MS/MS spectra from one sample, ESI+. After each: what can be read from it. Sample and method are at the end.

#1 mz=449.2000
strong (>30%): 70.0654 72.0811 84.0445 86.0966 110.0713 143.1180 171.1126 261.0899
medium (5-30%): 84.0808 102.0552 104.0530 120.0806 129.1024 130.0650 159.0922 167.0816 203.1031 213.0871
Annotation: Likely formula C19H30N4O7 ([M+Na]+, ion C19H30N4NaO7+). A better scan would help confirm this. It comes off at 96 s.
Peak assignments: 213.0871 C9H13N2O4+; 203.1031 C8H15N2O4+; 171.1126 C8H15N2O2+; 167.0816 C8H11N2O2+; 159.0922 C10H11N2+; 143.1180 C7H15N2O+; 130.0650 C9H8N+; 120.0806 C8H10N+; 110.0713 C5H8N3+; 102.0552 C4H8NO2+; 86.0966 C5H12N+; 84.0808 C5H10N+; 84.0445 C4H6NO+; 72.0811 C4H10N+; 70.0654 C4H8N+

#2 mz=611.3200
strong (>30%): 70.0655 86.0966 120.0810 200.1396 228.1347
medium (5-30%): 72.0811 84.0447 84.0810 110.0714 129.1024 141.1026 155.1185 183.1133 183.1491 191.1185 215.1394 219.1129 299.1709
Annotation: Low-mass fragments fit 155.1185 C8H15N2O+, 141.1026 C7H13N2O+, 120.0810 C8H10N+, 110.0714 C5H8N3+, 86.0966 C5H12N+, 84.0810 C5H10N+, 84.0447 C4H6NO+, 72.0811 C4H10N+, 70.0655 C4H8N+. Often a marker: 120.0810 (phenylalanine immonium), 86.0966 (leucine or isoleucine immonium), 70.0655 (proline immonium); isomers are possible. It comes off at 218 s.

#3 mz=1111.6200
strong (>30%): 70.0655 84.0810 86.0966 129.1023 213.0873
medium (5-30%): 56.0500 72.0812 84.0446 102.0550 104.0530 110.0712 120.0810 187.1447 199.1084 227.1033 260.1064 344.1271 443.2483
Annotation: Low-mass fragments fit 120.0810 C8H10N+, 110.0712 C5H8N3+, 102.0550 C4H8NO2+, 86.0966 C5H12N+, 84.0810 C5H10N+, 84.0446 C4H6NO+, 72.0812 C4H10N+, 70.0655 C4H8N+, 56.0500 C3H6N+. Often a marker: 86.0966 (leucine or isoleucine immonium), 84.0810 (lysine or pipecolate immonium), 84.0446 (glutamate or glutamine fragment); isomers are possible. It comes off at 228 s.

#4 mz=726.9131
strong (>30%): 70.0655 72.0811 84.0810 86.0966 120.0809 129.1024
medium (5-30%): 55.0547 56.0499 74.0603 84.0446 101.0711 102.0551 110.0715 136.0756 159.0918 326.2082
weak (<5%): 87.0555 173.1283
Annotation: Low-mass fragments fit 159.0918 C10H11N2+, 136.0756 C8H10NO+, 120.0809 C8H10N+, 110.0715 C5H8N3+, 102.0551 C4H8NO2+, 101.0711 C4H9N2O+, 86.0966 C5H12N+, 84.0810 C5H10N+, 84.0446 C4H6NO+, 74.0603 C3H8NO+, 72.0811 C4H10N+, 70.0655 C4H8N+, 56.0499 C3H6N+, 55.0547 C4H7+. Often a marker: 136.0756 (tyrosine immonium), 120.0809 (phenylalanine immonium), 86.0966 (leucine or isoleucine immonium); isomers are possible. It comes off at 236 s.

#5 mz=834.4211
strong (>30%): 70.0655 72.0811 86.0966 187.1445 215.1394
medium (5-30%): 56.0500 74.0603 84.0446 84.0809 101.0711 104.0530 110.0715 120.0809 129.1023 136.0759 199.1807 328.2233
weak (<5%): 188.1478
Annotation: Low-mass fragments fit 136.0759 C8H10NO+, 120.0809 C8H10N+, 110.0715 C5H8N3+, 101.0711 C4H9N2O+, 86.0966 C5H12N+, 84.0809 C5H10N+, 84.0446 C4H6NO+, 74.0603 C3H8NO+, 72.0811 C4H10N+, 70.0655 C4H8N+, 56.0500 C3H6N+. Often a marker: 120.0809 (phenylalanine immonium), 86.0966 (leucine or isoleucine immonium), 84.0809 (lysine or pipecolate immonium); isomers are possible. It comes off at 239 s.

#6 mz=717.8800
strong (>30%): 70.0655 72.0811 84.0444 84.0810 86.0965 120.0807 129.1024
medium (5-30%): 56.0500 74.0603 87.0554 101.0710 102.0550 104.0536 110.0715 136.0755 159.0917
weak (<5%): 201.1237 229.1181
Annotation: Low-mass fragments fit 159.0917 C10H11N2+, 120.0807 C8H10N+, 110.0715 C5H8N3+, 102.0550 C4H8NO2+, 101.0710 C4H9N2O+, 87.0554 C3H7N2O+, 86.0965 C5H12N+, 84.0810 C5H10N+, 84.0444 C4H6NO+, 74.0603 C3H8NO+, 72.0811 C4H10N+, 70.0655 C4H8N+, 56.0500 C3H6N+. Often a marker: 159.0917 (tryptophan immonium), 120.0807 (phenylalanine immonium), 110.0715 (histidine immonium); isomers are possible. It comes off at 241 s.

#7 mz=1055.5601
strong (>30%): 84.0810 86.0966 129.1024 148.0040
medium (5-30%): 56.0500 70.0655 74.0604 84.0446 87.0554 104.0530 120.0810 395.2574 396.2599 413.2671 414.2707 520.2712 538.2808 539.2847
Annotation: Low-mass fragments fit 120.0810 C8H10N+, 87.0554 C3H7N2O+, 86.0966 C5H12N+, 84.0810 C5H10N+, 84.0446 C4H6NO+, 74.0604 C3H8NO+, 70.0655 C4H8N+, 56.0500 C3H6N+. Often a marker: 120.0810 (phenylalanine immonium), 86.0966 (leucine or isoleucine immonium), 84.0810 (lysine or pipecolate immonium); isomers are possible. It comes off at 252 s.

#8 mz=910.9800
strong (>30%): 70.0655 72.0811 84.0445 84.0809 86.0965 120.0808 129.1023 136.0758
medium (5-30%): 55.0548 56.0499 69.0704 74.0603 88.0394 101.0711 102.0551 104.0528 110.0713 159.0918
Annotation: Low-mass fragments fit 159.0918 C10H11N2+, 136.0758 C8H10NO+, 120.0808 C8H10N+, 110.0713 C5H8N3+, 102.0551 C4H8NO2+, 101.0711 C4H9N2O+, 88.0394 C3H6NO2+, 86.0965 C5H12N+, 84.0809 C5H10N+, 84.0445 C4H6NO+, 74.0603 C3H8NO+, 72.0811 C4H10N+, 70.0655 C4H8N+, 69.0704 C5H9+, 56.0499 C3H6N+, 55.0548 C4H7+. Often a marker: 136.0758 (tyrosine immonium), 120.0808 (phenylalanine immonium), 110.0713 (histidine immonium); isomers are possible. It comes off at 266 s.

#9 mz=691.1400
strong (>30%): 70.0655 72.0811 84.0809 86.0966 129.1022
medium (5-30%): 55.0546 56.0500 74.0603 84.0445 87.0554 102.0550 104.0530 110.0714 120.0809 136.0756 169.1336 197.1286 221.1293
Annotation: Low-mass fragments fit 169.1336 C9H17N2O+, 120.0809 C8H10N+, 110.0714 C5H8N3+, 102.0550 C4H8NO2+, 87.0554 C3H7N2O+, 86.0966 C5H12N+, 84.0809 C5H10N+, 84.0445 C4H6NO+, 74.0603 C3H8NO+, 72.0811 C4H10N+, 70.0655 C4H8N+, 56.0500 C3H6N+, 55.0546 C4H7+. Often a marker: 120.0809 (phenylalanine immonium), 86.0966 (leucine or isoleucine immonium), 84.0809 (lysine or pipecolate immonium); isomers are possible. It comes off at 266 s.

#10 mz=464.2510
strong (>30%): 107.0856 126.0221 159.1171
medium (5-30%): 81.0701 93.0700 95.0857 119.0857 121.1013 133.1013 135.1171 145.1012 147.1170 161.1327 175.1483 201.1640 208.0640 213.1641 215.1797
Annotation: Low-mass fragments fit 161.1327 C12H17+, 159.1171 C12H15+, 147.1170 C11H15+, 145.1012 C11H13+, 135.1171 C10H15+, 133.1013 C10H13+, 121.1013 C9H13+, 119.0857 C9H11+, 107.0856 C8H11+, 95.0857 C7H11+, 93.0700 C7H9+, 81.0701 C6H9+. It comes off at 271 s.

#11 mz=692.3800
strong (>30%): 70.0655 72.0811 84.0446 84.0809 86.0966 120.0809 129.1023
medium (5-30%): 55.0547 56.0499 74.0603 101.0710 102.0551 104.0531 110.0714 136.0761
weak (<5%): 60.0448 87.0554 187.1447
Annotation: Low-mass fragments fit 136.0761 C8H10NO+, 120.0809 C8H10N+, 110.0714 C5H8N3+, 102.0551 C4H8NO2+, 101.0710 C4H9N2O+, 86.0966 C5H12N+, 84.0809 C5H10N+, 84.0446 C4H6NO+, 74.0603 C3H8NO+, 72.0811 C4H10N+, 70.0655 C4H8N+, 56.0499 C3H6N+, 55.0547 C4H7+. Often a marker: 136.0761 (tyrosine immonium), 120.0809 (phenylalanine immonium), 110.0714 (histidine immonium); isomers are possible. It comes off at 272 s.

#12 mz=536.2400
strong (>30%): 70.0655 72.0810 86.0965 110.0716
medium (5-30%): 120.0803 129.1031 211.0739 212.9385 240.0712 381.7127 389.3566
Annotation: Low-mass fragments fit 120.0803 C8H10N+, 86.0965 C5H12N+, 72.0810 C4H10N+, 70.0655 C4H8N+. Often a marker: 120.0803 (phenylalanine immonium), 86.0965 (leucine or isoleucine immonium), 70.0655 (proline immonium); isomers are possible. It comes off at 273 s.

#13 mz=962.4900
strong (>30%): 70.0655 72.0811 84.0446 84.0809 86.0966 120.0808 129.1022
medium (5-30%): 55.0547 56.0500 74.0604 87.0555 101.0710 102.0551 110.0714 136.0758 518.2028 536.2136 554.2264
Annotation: Low-mass fragments fit 136.0758 C8H10NO+, 120.0808 C8H10N+, 110.0714 C5H8N3+, 102.0551 C4H8NO2+, 101.0710 C4H9N2O+, 87.0555 C3H7N2O+, 86.0966 C5H12N+, 84.0809 C5H10N+, 84.0446 C4H6NO+, 74.0604 C3H8NO+, 72.0811 C4H10N+, 70.0655 C4H8N+, 56.0500 C3H6N+, 55.0547 C4H7+. Often a marker: 136.0758 (tyrosine immonium), 120.0808 (phenylalanine immonium), 110.0714 (histidine immonium); isomers are possible. It comes off at 280 s.

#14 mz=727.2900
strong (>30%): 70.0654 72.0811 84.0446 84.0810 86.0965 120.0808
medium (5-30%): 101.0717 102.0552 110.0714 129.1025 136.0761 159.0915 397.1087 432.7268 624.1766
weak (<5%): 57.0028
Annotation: Candidate ion formulas, none certain: C27H48N6O15P+ (94% of fragment height). Low-mass fragments fit 159.0915 C10H11N2+, 136.0761 C8H10NO+, 120.0808 C8H10N+, 110.0714 C5H8N3+, 102.0552 C4H8NO2+, 101.0717 C4H9N2O+, 86.0965 C5H12N+, 84.0810 C5H10N+, 84.0446 C4H6NO+, 72.0811 C4H10N+, 70.0654 C4H8N+. Often a marker: 136.0761 (tyrosine immonium), 120.0808 (phenylalanine immonium), 110.0714 (histidine immonium); isomers are possible. It comes off at 314 s.

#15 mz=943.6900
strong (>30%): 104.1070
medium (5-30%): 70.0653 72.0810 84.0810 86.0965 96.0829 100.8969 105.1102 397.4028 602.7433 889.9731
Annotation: Ion formula probably C55H96N2O8P+. It comes off at 374 s.
Peak assignments: 397.4028 C26H53O2+; 104.1070 C5H14NO+; 86.0965 C5H12N+; 84.0810 C5H10N+; 72.0810 C4H10N+; 70.0653 C4H8N+

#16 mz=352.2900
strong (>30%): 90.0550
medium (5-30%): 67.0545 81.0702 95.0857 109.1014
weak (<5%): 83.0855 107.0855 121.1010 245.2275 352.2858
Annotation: Low-mass fragments fit 109.1014 C8H13+, 95.0857 C7H11+, 90.0550 C3H8NO2+, 81.0702 C6H9+, 67.0545 C5H7+. It comes off at 431 s.

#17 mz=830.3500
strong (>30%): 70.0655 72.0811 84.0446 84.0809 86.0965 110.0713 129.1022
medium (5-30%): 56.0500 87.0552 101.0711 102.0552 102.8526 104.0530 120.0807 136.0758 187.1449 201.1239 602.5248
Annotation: Low-mass fragments fit 136.0758 C8H10NO+, 120.0807 C8H10N+, 110.0713 C5H8N3+, 102.0552 C4H8NO2+, 101.0711 C4H9N2O+, 87.0552 C3H7N2O+, 86.0965 C5H12N+, 84.0809 C5H10N+, 84.0446 C4H6NO+, 72.0811 C4H10N+, 70.0655 C4H8N+, 56.0500 C3H6N+. Often a marker: 136.0758 (tyrosine immonium), 120.0807 (phenylalanine immonium), 110.0713 (histidine immonium); isomers are possible. It comes off at 713 s.

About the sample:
Organism or sample type: Mus musculus
MS platform: Q Exactive
This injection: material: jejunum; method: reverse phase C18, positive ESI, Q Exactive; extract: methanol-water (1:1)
Title: ABX 3D Mouse Plates 1-16
